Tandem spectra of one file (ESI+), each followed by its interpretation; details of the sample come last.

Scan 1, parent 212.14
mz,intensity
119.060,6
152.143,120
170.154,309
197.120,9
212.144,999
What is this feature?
No confident formula. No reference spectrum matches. Eluted at 5.5 min.

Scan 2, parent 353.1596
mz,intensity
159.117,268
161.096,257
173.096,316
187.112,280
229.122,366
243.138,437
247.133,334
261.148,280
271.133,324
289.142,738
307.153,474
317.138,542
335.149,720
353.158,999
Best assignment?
Small ions: 161.096 C11H13O+, 159.117 C12H15+. No confident formula. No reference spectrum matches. Eluted at 5.5 min.

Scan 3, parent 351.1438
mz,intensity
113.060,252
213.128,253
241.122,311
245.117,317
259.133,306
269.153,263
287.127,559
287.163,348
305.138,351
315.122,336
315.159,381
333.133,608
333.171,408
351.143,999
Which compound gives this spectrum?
Small ions: 113.060 C6H9O2+. No confident formula. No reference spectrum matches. Eluted at 5.5 min.

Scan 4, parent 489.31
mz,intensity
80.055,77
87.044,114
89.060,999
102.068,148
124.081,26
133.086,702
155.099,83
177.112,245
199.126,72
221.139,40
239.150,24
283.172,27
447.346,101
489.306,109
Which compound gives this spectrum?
Best ion formula, uncertain: C21H46NO11+. The selected precursor is its M+1 isotope peak. Eluted at 5.5 min.

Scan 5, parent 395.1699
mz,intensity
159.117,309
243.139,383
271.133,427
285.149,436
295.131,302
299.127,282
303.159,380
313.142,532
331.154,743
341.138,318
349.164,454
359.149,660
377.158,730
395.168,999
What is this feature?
Small ions: 159.117 C12H15+. No confident formula. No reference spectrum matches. Eluted at 5.6 min.

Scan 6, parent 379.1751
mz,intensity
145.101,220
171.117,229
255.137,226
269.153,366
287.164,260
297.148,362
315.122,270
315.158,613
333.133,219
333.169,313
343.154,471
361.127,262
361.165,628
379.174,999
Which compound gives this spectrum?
Small ions: 171.117 C13H15+, 145.101 C11H13+. No confident formula. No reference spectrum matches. Eluted at 5.7 min.

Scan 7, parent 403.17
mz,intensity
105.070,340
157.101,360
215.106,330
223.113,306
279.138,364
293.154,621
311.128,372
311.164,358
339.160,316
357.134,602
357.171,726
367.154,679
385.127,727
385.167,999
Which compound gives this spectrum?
Small ions: 157.101 C12H13+, 105.070 C8H9+. No confident formula. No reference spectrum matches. Eluted at 5.7 min.

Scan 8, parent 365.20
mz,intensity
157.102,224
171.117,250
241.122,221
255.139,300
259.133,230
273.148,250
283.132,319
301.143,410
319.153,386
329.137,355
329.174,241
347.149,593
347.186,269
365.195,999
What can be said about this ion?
Probably not a sample metabolite as such: calcium adduct ion, CaC16H36NO3Cl+. Eluted at 5.8 min.

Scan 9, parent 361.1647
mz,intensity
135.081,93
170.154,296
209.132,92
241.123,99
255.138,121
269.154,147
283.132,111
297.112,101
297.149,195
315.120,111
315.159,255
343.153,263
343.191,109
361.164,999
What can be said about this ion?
Small ions: 170.154 C10H20NO+, 135.081 C9H11O+. No confident formula. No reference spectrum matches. Eluted at 5.9 min.

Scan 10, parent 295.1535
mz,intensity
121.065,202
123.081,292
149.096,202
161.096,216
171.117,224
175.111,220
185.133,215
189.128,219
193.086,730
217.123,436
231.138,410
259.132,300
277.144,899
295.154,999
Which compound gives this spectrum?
Small ions: 171.117 C13H15+, 149.096 C10H13O+, 123.081 C8H11O+, 121.065 C8H9O+. No confident formula. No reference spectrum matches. Eluted at 6.0 min.

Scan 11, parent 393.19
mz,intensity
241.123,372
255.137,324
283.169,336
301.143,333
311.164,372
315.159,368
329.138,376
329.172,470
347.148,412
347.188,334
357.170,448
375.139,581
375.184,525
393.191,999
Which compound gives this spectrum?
No confident formula. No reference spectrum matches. Eluted at 6.1 min.

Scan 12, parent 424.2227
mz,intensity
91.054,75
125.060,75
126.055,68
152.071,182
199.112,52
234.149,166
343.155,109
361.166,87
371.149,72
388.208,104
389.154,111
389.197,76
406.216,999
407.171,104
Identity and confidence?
Small ions: 152.071 C8H10NO2+, 126.055 C6H8NO2+, 125.060 C7H9O2+, 91.054 C7H7+. No confident formula. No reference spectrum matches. Eluted at 6.2 min.

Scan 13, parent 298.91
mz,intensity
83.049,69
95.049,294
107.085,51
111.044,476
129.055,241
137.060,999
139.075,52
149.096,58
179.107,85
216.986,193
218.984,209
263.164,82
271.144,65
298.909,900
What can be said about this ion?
Small ions: 95.049 C6H7O+, 83.049 C5H7O+. No confident formula. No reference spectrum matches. Eluted at 6.3 min.

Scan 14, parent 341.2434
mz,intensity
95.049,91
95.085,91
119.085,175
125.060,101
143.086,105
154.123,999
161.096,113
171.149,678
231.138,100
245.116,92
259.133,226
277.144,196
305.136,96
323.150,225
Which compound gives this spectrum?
Small ions: 171.149 C9H19N2O+, 154.123 C9H16NO+, 125.060 C7H9O2+, 119.085 C9H11+, 95.085 C7H11+, 95.049 C6H7O+. No confident formula. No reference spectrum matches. Eluted at 6.4 min.

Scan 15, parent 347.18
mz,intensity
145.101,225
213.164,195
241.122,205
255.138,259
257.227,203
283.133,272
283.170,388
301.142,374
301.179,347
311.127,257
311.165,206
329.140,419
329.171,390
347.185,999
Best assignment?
Probably not a sample metabolite as such: calcium adduct ion, CaC15H33NO3S+. Eluted at 6.4 min.

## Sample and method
Source given for the study: environmental samples
Mass spectrometer: Q Exactive
Preparation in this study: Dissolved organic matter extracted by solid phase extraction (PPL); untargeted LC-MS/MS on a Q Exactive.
Extract: solid phase extraction PPL
Material: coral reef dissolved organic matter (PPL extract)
Setting: coral reef incubation experiment
Dataset: Coral reef DOM - REACTOME Hawaii 2017
Tags: Coral, Incubation, Marine DOM
MassIVE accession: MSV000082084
